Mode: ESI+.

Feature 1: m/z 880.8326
{"mz": [551.5293, 579.5677, 580.5004, 607.5927, 608.2642, 635.6404], "rel_int": [4102, 9165, 306, 10000, 388, 376], "assignment": ["", "C38H75O3+", "", "", "", ""]}
Assignment: Tentative composition C55H110NO6+. Estimated probability 0.79. Retention time: 72.7 min.

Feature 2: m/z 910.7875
{"mz": [282.9906, 563.5375, 589.5366, 611.5544, 625.5376, 637.5370, 650.5530, 651.5729, 875.8199, 893.8011], "rel_int": [601, 3879, 3572, 1600, 2150, 1527, 3135, 1203, 597, 10000], "assignment": ["", "C37H71O3+", "", "", "C38H73O6+", "C39H73O6+", "C43H72NO3+", "C44H75O3+", "", ""]}
Assignment: Tentative composition C58H104NO6+. Estimated probability 0.78. Retention time: 66.5 min.

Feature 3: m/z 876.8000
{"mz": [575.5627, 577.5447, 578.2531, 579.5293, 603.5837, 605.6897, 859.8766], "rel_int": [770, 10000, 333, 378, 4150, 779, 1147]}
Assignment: Tentative composition C55H106NO6+. A better scan would help confirm this. Estimated probability 0.68. Retention time: 75.1 min.

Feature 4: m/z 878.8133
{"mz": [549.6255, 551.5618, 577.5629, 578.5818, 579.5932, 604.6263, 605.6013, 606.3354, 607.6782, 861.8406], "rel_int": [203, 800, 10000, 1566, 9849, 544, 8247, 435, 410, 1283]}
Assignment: Tentative composition C55H108NO6+. Retention time: 72.4 min.

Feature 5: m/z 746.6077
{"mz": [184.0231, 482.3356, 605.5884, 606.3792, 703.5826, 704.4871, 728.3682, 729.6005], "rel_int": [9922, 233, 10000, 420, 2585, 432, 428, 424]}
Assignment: Precursor loses C2H8NO4P to 605.5884. Formula candidates: C42H85NO7P+, score 0.14. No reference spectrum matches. Retention time: 80.0 min.

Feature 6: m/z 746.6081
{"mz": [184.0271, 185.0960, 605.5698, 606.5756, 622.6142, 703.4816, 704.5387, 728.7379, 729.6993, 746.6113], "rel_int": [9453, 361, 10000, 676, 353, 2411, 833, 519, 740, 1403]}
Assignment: Formula candidates: C42H85NO7P+, score 0.11. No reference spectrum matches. Retention time: 89.2 min.

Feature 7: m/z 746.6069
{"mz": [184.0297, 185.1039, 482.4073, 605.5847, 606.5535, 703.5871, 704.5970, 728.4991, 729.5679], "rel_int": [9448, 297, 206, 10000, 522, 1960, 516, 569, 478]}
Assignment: Formula candidates: C49H80NO4+, score 0.26. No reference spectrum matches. Retention time: 84.7 min.

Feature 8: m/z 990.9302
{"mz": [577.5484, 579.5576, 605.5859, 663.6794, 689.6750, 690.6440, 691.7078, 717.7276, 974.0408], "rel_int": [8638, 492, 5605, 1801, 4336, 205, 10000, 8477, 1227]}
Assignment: Tentative composition C63H124NO6+. Retention time: 74.8 min.

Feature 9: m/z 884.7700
{"mz": [287.1752, 313.2347, 537.5113, 563.5140, 597.5123, 599.5180, 611.4988, 625.5547, 639.5449, 867.7737], "rel_int": [712, 785, 3323, 9287, 844, 1005, 2749, 2225, 774, 10000], "assignment": ["", "C18H33O4+", "", "C40H67O+", "", "", "C40H67O4+", "C42H73O3+", "", ""]}
Assignment: Tentative composition C56H102NO6+. A better scan would help confirm this. Estimated probability 0.76. Retention time: 66.7 min.

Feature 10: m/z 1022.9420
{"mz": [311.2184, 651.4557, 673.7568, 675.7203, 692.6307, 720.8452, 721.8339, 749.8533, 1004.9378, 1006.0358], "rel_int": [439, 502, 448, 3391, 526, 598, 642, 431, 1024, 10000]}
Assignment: Tentative composition C67H124NO5+. Much of the strong signal is not assigned to this ion. Retention time: 73.9 min.

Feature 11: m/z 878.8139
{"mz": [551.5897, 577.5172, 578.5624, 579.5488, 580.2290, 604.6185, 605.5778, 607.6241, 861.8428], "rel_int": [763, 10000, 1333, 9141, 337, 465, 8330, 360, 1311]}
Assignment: Likely formula C55H104O6 ([M+NH4]+, ion C55H108NO6+). Retention time: 75.0 min.

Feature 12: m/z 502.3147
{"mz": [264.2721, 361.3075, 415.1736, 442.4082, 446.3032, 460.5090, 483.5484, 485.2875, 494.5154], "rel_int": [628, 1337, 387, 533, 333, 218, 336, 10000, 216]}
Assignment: Precursor loses NH3 to 485.2875. Formula candidates: C29H44NO6+, score 0.51. The first would be C29H40O6 as [M+NH4]+. Assuming C29H44NO6+: main product ions: 485.2875 C29H41O6+, 361.3075 C24H41O2+. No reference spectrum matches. Retention time: 78.8 min.

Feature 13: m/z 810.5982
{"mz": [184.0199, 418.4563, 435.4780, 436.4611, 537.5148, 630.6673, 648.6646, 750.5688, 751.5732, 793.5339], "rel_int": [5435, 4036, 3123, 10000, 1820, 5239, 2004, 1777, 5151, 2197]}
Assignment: Tentative composition C46H85NO8P+. A better scan would help confirm this. Retention time: 62.3 min.

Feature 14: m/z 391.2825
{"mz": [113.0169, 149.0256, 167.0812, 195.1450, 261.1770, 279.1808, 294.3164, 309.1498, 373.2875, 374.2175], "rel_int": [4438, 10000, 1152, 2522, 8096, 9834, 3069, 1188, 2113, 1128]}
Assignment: Tentative composition C24H39O4+. Much of the strong signal is not assigned to this ion. Retention time: 86.5 min.

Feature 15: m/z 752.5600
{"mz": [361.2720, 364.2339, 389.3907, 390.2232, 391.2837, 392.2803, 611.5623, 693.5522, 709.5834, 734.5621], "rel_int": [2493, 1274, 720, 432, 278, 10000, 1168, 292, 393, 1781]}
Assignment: Formula candidates: C43H79NO7P+, score 0.19. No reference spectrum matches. Retention time: 78.4 min.

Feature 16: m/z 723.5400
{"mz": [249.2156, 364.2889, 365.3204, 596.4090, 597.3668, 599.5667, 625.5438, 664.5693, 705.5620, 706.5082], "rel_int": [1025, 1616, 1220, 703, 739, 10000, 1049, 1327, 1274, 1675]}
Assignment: Formula candidates: C41H76N2O6P+, score 0.09. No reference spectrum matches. Retention time: 87.6 min.

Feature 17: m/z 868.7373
{"mz": [293.1739, 311.1944, 523.4701, 524.1495, 595.4866, 623.5043, 851.7346], "rel_int": [374, 625, 10000, 481, 1304, 1294, 2253], "assignment": ["", "", "C33H63O4+", "", "", "C41H67O4+", "C55H97NO5+•"]}
Assignment: Tentative composition C55H98NO6+. Class: Glycerolipids. Estimated probability 0.84. Retention time: 65.2 min.

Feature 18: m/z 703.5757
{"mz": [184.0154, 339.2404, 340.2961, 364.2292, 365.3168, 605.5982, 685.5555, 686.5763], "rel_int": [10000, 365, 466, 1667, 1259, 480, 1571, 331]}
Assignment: Formula candidates: C42H81NaO4P+, score 0.11. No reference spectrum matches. Retention time: 78.4 min.

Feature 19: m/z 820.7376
{"mz": [519.4540, 521.4890, 523.4707, 547.5206, 549.5096, 551.4950, 575.5298, 577.5277, 603.5506, 803.7331], "rel_int": [458, 3320, 6172, 8726, 10000, 5029, 5273, 3335, 335, 1508], "assignment": ["", "C34H65O3+", "C33H63O4+", "", "", "", "C37H69NO3+•", "", "", "C51H97NO5+•"]}
Assignment: Tentative composition C51H98NO6+. Estimated probability 0.82. Retention time: 66.7 min.

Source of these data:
Organism or sample type: Homo sapiens
Acquired on: LTQ Orbitrap Velos
Preparation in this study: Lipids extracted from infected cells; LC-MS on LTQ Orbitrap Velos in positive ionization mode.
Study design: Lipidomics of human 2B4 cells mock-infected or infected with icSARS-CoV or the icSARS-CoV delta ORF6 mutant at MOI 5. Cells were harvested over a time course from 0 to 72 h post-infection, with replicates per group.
Sample metadata: method: lipidomics, positive ionization, LTQ Orbitrap Velos; dose: MOI 5; material: cells; strain: 2B4; time: 12 h post-infection; treatment: icSARS-CoV infection
Title: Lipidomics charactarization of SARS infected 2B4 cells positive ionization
Keywords: proteomics
